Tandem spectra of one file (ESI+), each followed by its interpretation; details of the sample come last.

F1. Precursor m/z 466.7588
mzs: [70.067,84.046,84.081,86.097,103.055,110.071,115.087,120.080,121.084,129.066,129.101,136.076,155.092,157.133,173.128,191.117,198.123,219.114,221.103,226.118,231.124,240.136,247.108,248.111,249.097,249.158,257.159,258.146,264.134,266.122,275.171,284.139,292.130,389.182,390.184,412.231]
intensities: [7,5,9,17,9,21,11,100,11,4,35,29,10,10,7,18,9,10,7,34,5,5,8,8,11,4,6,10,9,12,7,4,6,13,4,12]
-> By mass alone: 155.092 C6H11N4O+, 136.076 C8H10NO+, 120.080 C8H10N+, 110.071 C5H8N3+, 86.097 C5H12N+, 84.081 C5H10N+. Commonly read as 136.076 (tyrosine immonium), 120.080 (phenylalanine immonium), 110.071 (histidine immonium), though other structures fit. RT = 4.0 min

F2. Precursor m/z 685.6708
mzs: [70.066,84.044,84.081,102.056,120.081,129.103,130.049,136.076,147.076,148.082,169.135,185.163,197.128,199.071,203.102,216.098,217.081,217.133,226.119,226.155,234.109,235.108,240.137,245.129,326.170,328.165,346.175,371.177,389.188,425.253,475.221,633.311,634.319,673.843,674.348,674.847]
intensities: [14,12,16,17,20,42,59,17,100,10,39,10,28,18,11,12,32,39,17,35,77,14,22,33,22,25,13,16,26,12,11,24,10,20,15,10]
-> By mass alone: 147.076 C5H11N2O3+, 136.076 C8H10NO+, 84.081 C5H10N+, 84.044 C4H6NO+, 70.066 C4H8N+. Commonly read as 136.076 (tyrosine immonium), 84.081 (lysine or pipecolate immonium), though other structures fit. RT = 4.1 min

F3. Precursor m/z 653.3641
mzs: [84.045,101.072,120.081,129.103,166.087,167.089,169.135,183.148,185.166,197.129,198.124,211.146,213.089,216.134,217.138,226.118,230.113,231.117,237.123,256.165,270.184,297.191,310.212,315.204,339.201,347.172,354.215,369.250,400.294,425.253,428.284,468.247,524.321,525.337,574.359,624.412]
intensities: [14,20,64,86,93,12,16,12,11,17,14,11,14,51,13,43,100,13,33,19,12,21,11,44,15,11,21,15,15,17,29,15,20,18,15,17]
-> Precursor loses C5H7NO3 to 524.321. By mass alone: 129.103 C6H13N2O+, 120.081 C8H10N+. Commonly read as 120.081 (phenylalanine immonium), though other structures fit. RT = 4.1 min

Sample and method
Source given for the study: food metagenome
Instrument: maXis
Extract: ethanol-water
Material: food
Method: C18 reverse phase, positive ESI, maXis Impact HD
Study: GFOP - Food - Plate1-26;28
Repository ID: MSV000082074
